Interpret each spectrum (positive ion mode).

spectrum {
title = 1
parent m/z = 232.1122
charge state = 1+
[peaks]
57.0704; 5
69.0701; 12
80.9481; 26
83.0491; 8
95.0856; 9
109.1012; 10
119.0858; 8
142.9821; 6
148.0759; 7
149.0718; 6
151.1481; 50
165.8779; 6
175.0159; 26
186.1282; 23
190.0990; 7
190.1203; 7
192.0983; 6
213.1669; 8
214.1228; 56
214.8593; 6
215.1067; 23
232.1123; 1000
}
By mass alone: 109.1012 C8H13+, 95.0856 C7H11+, 69.0701 C5H9+, 57.0704 C4H9+. Retention time: 3.2 min.

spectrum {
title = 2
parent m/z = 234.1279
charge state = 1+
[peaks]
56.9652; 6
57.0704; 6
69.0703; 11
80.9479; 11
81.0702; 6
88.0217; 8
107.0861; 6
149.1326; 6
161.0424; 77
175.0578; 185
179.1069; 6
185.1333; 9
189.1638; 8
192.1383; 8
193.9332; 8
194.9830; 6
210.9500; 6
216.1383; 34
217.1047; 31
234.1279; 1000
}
Ion formula probably C17H16N+. Another ion of the same compound would help confirm this. Retention time: 3.4 min.

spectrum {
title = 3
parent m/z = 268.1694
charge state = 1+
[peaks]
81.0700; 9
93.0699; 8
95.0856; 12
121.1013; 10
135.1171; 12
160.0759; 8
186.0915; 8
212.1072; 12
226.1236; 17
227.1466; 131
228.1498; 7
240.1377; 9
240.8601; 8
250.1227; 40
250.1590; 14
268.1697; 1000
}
Composition C18H22NO+; not identified further. Retention time: 3.4 min.

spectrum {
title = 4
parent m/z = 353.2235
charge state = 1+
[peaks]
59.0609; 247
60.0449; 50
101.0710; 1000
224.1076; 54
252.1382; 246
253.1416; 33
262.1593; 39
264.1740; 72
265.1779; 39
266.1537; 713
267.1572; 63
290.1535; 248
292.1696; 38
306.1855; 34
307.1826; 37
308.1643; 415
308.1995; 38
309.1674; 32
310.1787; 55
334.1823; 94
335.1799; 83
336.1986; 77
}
Candidate ion formulas, none certain: C22H29N2O2+, score 0.74. Top candidate: [M+H]+ of C22H28N2O2. Under C22H29N2O2+: peaks explained: 310.1787 C20H24NO2+, 308.1643 C20H22NO2+, 290.1535 C20H20NO+, 266.1537 C18H20NO+, 264.1740 C19H22N+, 252.1382 C17H18NO+, 224.1076 C15H14NO+, 101.0710 C4H9N2O+, 60.0449 C2H6NO+, 59.0609 C2H7N2+. Retention time: 3.6 min.

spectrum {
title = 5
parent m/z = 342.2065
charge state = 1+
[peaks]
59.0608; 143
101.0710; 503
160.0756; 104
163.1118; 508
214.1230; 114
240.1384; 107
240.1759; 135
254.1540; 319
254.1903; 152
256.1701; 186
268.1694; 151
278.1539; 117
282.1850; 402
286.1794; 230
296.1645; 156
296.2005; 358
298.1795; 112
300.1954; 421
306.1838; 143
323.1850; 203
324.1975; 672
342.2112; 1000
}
Neutral losses: H2O to 324.1975, C2H2O to 300.1954, CH2O2 to 296.2005, C2H4O2 to 282.1850. By mass alone: 101.0710 C4H9N2O+, 59.0608 C2H7N2+. Retention time: 3.6 min.

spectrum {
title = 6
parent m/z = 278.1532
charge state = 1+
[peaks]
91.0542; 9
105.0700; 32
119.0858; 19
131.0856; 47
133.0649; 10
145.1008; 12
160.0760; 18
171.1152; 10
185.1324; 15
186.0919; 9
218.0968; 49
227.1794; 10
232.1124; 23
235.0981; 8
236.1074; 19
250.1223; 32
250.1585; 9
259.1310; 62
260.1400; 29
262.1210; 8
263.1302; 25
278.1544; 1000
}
Ion formula probably C19H20NO+. Retention time: 3.7 min.
Annotated peaks: 91.0542: C7H7+ loss of C12H13NO | 105.0700: C8H9+ loss of C11H11NO | 119.0858: C9H11+ loss of C10H9NO | 131.0856: C10H11+ loss of C9H9NO | 133.0649: C9H9O+ loss of C10H11N | 145.1008: C11H13+ loss of C8H7NO | 160.0760: C10H10NO+ loss of C9H10 | 185.1324: C14H17+ loss of C5H3NO | 186.0919: C12H12NO+ loss of C7H8 | 218.0968: C16H12N+ loss of C3H8O | 232.1124: C17H14N+ loss of C2H6O | 235.0981: C16H13NO+• | 236.1074: C16H14NO+ loss of C3H6 | 250.1223: C17H16NO+ loss of C2H4 | 250.1585: C18H20N+ loss of CO | 263.1302: C18H17NO+• | 278.1544: precursor

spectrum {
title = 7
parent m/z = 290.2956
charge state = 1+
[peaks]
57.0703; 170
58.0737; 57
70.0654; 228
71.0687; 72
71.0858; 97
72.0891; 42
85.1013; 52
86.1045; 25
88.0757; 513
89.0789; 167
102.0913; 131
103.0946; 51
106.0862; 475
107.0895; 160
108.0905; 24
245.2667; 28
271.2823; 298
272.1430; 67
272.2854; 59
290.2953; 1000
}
By mass alone: 88.0757 C4H10NO+, 85.1013 C6H13+, 71.0858 C5H11+, 70.0654 C4H8N+, 57.0703 C4H9+. Retention time: 3.7 min.

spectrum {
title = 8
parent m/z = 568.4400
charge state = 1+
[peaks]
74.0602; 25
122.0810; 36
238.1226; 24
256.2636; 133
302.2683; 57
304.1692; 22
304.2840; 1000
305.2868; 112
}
Candidate ion formulas, none certain: C29H62NO9+, score 0.33. Retention time: 3.8 min.

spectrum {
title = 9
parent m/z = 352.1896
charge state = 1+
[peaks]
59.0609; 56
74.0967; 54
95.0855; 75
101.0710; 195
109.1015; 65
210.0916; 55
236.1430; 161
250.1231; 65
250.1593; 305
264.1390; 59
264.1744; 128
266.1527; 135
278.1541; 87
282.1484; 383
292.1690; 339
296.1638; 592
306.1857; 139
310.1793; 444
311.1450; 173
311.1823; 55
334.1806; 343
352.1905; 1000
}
Ion formula probably C22H26NO3+. This scan alone may not settle the call. Retention time: 3.8 min.
Annotated peaks: 74.0967: C4H12N+ | 95.0855: C7H11+ | 109.1015: C8H13+ | 210.0916: C14H12NO+ loss of C8H14O2 | 236.1430: C17H18N+ loss of C5H8O3 | 250.1231: C17H16NO+ loss of C5H10O2 | 250.1593: C18H20N+ loss of C4H6O3 | 264.1390: C18H18NO+ loss of C4H8O2 | 264.1744: C19H22N+ loss of C3H4O3 | 266.1527: C18H20NO+ loss of C4H6O2 | 278.1541: C19H20NO+ loss of C3H6O2 | 282.1484: C18H20NO2+ loss of C4H6O | 292.1690: C20H22NO+ loss of C2H4O2 | 296.1638: C19H22NO2+ loss of C3H4O | 306.1857: C21H24NO+ loss of CH2O2 | 310.1793: C20H24NO2+ loss of C2H2O | 334.1806: C22H24NO2+ loss of H2O | 352.1905: precursor

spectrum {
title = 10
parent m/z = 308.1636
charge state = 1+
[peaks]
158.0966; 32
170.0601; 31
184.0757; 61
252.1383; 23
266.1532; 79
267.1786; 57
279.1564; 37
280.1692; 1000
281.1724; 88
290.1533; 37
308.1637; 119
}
Candidate ion formulas, none certain: C20H22NO2+, score 0.88. Top candidate: [M+H]+ of C20H21NO2. Under C20H22NO2+: fragment formulas: 280.1692 C19H22NO+, 266.1532 C18H20NO+, 184.0757 C12H10NO+. Neutral losses: CO to 280.1692. Retention time: 3.8 min.

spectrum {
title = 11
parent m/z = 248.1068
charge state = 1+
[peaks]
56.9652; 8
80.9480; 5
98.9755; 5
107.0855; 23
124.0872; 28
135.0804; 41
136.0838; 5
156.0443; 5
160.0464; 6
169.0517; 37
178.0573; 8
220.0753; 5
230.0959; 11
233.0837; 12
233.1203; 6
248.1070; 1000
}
Candidate ion formulas, none certain: C9H18N3O3S+, score 0.17. Neutral losses: H2O to 230.0959, C2H4 to 220.0753. By mass alone: 107.0855 C8H11+. Retention time: 3.8 min.

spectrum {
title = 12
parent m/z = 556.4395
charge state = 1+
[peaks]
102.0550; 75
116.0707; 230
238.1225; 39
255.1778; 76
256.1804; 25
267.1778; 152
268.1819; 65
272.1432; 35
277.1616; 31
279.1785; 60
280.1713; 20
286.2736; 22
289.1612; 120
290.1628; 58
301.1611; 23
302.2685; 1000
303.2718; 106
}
Candidate ion formulas, none certain: C32H62NO4S+, score 0.19. By mass alone: 116.0707 C5H10NO2+, 102.0550 C4H8NO2+. Retention time: 3.8 min.

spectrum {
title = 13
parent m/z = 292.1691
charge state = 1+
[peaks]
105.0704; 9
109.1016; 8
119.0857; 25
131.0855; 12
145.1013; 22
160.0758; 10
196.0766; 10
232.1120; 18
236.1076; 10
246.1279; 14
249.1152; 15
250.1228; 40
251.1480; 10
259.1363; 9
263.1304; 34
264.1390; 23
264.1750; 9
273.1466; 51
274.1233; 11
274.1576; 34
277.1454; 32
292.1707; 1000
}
Ion formula probably C20H22NO+. Retention time: 3.8 min.
Annotated peaks: 105.0704: C8H9+ loss of C12H13NO | 109.1016: C8H13+ loss of C12H9NO | 119.0857: C9H11+ loss of C11H11NO | 131.0855: C10H11+ loss of C10H11NO | 145.1013: C11H13+ loss of C9H9NO | 160.0758: C10H10NO+ loss of C10H12 | 196.0766: C13H10NO+ loss of C7H12 | 232.1120: C17H14N+ loss of C3H8O | 236.1076: C16H14NO+ loss of C4H8 | 246.1279: C18H16N+ loss of C2H6O | 249.1152: C17H15NO+• | 250.1228: C17H16NO+ loss of C3H6 | 259.1363: C19H17N+• | 263.1304: C18H17NO+• | 264.1390: C18H18NO+ loss of C2H4 | 264.1750: C19H22N+ loss of CO | 274.1576: C20H20N+ loss of H2O | 277.1454: C19H19NO+• | 292.1707: precursor

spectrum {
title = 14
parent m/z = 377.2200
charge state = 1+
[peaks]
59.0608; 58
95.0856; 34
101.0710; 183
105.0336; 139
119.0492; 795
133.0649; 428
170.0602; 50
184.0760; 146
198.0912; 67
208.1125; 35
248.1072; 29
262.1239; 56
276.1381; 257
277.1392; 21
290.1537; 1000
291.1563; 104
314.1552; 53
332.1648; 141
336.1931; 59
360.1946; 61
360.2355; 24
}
Ion formula probably C22H30N2NaO2+. Another ion of the same compound would help confirm this. Retention time: 3.9 min.
Annotated peaks: 59.0608: C2H7N2+ | 101.0710: C4H9N2O+ | 105.0336: C7H5O+ | 119.0492: C8H7O+ | 133.0649: C9H9O+ | 170.0602: C11H8NO+ | 184.0760: C12H10NO+ loss of C10H20NNaO | 198.0912: C13H12NO+ loss of C9H18NNaO | 276.1381: C19H18NO+ loss of C3H12NNaO | 290.1537: C20H20NO+ loss of C2H10NNaO | 336.1931: C20H27NNaO2+ loss of C2H3N | 360.1946: C22H27NNaO2+ loss of NH3

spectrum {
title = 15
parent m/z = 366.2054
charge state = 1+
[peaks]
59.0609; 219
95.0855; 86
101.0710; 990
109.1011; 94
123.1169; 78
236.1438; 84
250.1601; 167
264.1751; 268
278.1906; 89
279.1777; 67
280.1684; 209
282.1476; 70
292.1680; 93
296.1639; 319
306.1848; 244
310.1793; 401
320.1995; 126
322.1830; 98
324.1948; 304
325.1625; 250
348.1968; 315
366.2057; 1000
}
Ion formula probably C23H28NO3+. Another ion of the same compound would help confirm this. Retention time: 4.0 min.
Annotated peaks: 95.0855: C7H11+ | 109.1011: C8H13+ | 123.1169: C9H15+ | 236.1438: C17H18N+ loss of C6H10O3 | 250.1601: C18H20N+ loss of C5H8O3 | 264.1751: C19H22N+ loss of C4H6O3 | 278.1906: C20H24N+ loss of C3H4O3 | 280.1684: C19H22NO+ loss of C4H6O2 | 282.1476: C18H20NO2+ loss of C5H8O | 296.1639: C19H22NO2+ loss of C4H6O | 306.1848: C21H24NO+ loss of C2H4O2 | 310.1793: C20H24NO2+ loss of C3H4O | 320.1995: C22H26NO+ loss of CH2O2 | 324.1948: C21H26NO2+ loss of C2H2O | 348.1968: C23H26NO2+ loss of H2O | 366.2057: precursor

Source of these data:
Source given for the study: environmental samples
Instrument: Q Exactive
Preparation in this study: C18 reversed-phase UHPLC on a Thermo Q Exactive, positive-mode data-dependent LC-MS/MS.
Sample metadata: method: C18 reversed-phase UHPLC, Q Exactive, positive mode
Title: EMP 500 Metabolomics
